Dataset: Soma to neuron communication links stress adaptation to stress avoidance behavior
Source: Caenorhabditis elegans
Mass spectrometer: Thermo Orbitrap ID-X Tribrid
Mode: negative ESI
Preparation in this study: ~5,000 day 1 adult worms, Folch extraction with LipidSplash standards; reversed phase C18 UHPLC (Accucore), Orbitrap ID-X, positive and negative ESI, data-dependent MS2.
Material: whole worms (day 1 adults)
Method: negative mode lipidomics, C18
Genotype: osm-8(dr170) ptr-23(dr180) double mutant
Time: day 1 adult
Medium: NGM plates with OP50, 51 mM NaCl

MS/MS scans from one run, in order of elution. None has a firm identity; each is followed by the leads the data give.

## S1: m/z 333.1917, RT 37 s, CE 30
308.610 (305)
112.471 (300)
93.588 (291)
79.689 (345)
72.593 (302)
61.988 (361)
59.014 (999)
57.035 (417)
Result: Composition C16H29O7-; not identified further. Some main peaks are unassigned, so the spectrum may be mixed. The spectrum may be mixed.

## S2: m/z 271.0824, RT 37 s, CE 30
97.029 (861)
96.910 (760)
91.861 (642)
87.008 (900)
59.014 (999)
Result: Ion formula probably C12H15O7-. The spectrum may be mixed.
Assigned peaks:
- m/z 59.014 C2H3O2-
- m/z 87.008 C3H3O3-
- m/z 97.029 C5H5O2-

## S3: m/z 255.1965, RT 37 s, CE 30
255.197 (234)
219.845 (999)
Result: Ion formula probably C15H27O3-. A better scan would help confirm this. The spectrum may be mixed.

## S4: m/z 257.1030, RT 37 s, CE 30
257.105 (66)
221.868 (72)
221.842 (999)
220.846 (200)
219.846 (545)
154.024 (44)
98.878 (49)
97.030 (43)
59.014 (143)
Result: Composition C12H17O6-; not identified further. A better scan would help confirm this. Some main peaks are unassigned, so the spectrum may be mixed. The spectrum may be mixed.

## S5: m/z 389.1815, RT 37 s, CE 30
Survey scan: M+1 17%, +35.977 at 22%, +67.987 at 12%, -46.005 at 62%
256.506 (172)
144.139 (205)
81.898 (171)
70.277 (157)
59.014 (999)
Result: Ion formula probably C18H29O9-.
Assigned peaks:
- m/z 59.014 C2H3O2-

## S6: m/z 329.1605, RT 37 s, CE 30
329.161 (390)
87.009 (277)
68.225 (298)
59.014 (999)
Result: Ion formula probably C16H25O7-. The spectrum may be mixed.
Assigned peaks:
- m/z 59.014 C2H3O2-
- m/z 87.009 C3H3O3-
- m/z 329.161 C16H25O7- (precursor)

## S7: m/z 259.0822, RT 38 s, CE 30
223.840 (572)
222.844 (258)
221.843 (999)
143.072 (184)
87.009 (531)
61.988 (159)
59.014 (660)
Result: Composition C11H15O7-; not identified further. A better scan would help confirm this. The spectrum may be mixed.

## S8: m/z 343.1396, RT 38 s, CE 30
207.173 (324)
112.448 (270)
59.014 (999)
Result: Composition C16H23O8-; not identified further. A better scan would help confirm this. The spectrum may be mixed.
Assigned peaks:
- m/z 59.014 C2H3O2-
